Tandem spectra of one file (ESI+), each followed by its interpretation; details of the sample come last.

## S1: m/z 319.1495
84.045 = 8 C4H6NO+ | 97.028 = 8 C5H5O2+ | 111.046 = 8 |
112.078 = 6 | 114.091 = 21 C6H12NO+ | 129.103 = 5 C6H13N2O+ loss of C7H10O6 |
130.050 = 23 C5H8NO3+ loss of C8H15NO4 | 130.085 = 5 | 136.060 = 7 C4H10NO4+ loss of C9H13NO3 |
137.060 = 8 C8H9O2+ loss of C5H14N2O5 | 148.077 = 7 | 158.081 = 100 C7H12NO3+ loss of C6H11NO4 |
159.084 = 5 | 162.058 = 6 | 170.083 = 5 |
194.080 = 9 | 208.059 = 18 | 301.140 = 7 C13H21N2O6+ loss of H2O
Annotation?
Tentative composition C13H23N2O7+. (p = 0.69). RT = 0.3 min

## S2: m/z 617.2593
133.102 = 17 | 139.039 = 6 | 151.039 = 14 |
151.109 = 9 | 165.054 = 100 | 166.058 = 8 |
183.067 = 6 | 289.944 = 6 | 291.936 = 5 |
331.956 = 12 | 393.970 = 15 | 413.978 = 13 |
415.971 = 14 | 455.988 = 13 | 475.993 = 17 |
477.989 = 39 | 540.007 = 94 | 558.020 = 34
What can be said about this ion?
Tentative composition C32H41O12+. Much of the strong signal is not assigned to this ion. RT = 4.3 min

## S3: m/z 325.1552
103.056 = 3 | 131.050 = 19 C9H7O+ loss of C10H14N2O2 | 132.052 = 3 |
138.056 = 3 C7H8NO2+ loss of C12H13NO | 144.081 = 3 C10H10N+ loss of C9H11NO3 | 164.071 = 13 C9H10NO2+ loss of C10H11NO |
165.078 = 5 C9H11NO2+• | 208.098 = 5 C11H14NO3+ loss of C8H7N | 209.102 = 9 |
265.098 = 18 C16H13N2O2+ loss of C3H8O | 266.104 = 14 C16H14N2O2+• | 267.110 = 3 |
281.128 = 28 C17H17N2O2+ loss of C2H4O | 282.131 = 4 | 283.133 = 3 |
310.130 = 19 C18H18N2O3+• | 311.135 = 5 | 325.156 = 100 precursor
Identity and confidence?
Tentative composition C19H21N2O3+. (p = 0.79). RT = 3.9 min.
Ranked candidates for C19H20N2O3 [M+H]+: 25% 2-[3,4-bis(4-methoxyphenyl)pyrazol-1-yl]ethanol, COc1ccc(-c2cn(CCO)nc2-c2ccc(OC)cc2)cc1; 75% not listed

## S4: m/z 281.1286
130.065 = 3 | 137.048 = 2 | 138.055 = 19 C7H8NO2+ loss of C10H9N |
144.080 = 24 | 145.080 = 3 | 164.071 = 24 C9H10NO2+ loss of C8H7N |
165.078 = 12 C9H11NO2+• | 206.084 = 9 C14H10N2+• | 207.089 = 5 |
208.097 = 2 | 221.107 = 4 C15H13N2+ loss of C2H4O2 | 234.081 = 4 |
249.101 = 8 | 251.081 = 9 C15H11N2O2+ loss of C2H6 | 265.096 = 18 |
266.105 = 85 C16H14N2O2+• | 267.108 = 16 | 281.129 = 100 precursor
Identity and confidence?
C17H17N2O2+; most likely C17H16N2O2 as [M+H]+. No structure assigned. (p = 0.80). RT = 5.5 min.
Ranked candidates for C17H16N2O2 [M+H]+: 15% 7,8-dimethoxy-10,11-dihydro-3H-naphtho[1,2-g]indazole, COc1cc2ccc3c(c2cc1OC)CCc1cn[nH]c1-3; 85% not listed

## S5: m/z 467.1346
119.050 = 12 C8H7O+ | 147.044 = 100 C9H7O2+ | 147.118 = 5 C11H15+ |
148.047 = 11 | 165.056 = 3 | 165.128 = 2 |
285.168 = 3 | 303.053 = 2 | 303.087 = 6 C16H15O6+ loss of C9H8O3
Best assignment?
Tentative composition C25H23O9+. (p = 0.87). RT = 4.5 min

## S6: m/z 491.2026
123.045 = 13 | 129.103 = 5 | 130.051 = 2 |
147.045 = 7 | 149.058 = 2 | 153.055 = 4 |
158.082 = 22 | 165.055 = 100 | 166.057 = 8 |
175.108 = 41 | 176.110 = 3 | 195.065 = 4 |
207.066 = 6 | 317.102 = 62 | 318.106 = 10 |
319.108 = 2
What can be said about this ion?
Small ions: 158.082 C7H12NO3+, 123.045 C7H7O2+. RT = 3.6 min

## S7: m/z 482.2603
81.071 = 4 | 93.071 = 4 C7H9+ | 97.027 = 4 |
107.087 = 2 | 115.040 = 4 | 127.038 = 3 |
135.117 = 18 C10H15+ | 136.119 = 5 | 139.039 = 3 |
145.048 = 6 | 153.127 = 100 C10H17O+ | 154.131 = 14 |
163.059 = 2 | 194.044 = 2 | 252.095 = 7 |
335.094 = 14 | 355.172 = 6 | 389.150 = 3
Best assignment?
C21H40NO11+; most likely C21H36O11 as [M+NH4]+. No structure assigned. A better scan would help confirm this. (p = 0.87). RT = 3.9 min

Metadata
Source given for the study: food metagenome
Acquired on: maXis
Study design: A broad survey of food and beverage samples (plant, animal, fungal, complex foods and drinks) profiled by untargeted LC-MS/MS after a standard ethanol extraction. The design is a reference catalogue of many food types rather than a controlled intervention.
This injection: method: C18 reverse phase UHPLC, ESI positive, Bruker maXis impact HD; extract: ethanol-water (19:1); food category: food_source_plant; material: Tea_leaf_green; setting: solid material, frozen
Study: GFOP - Food - Beverage - Data set 1
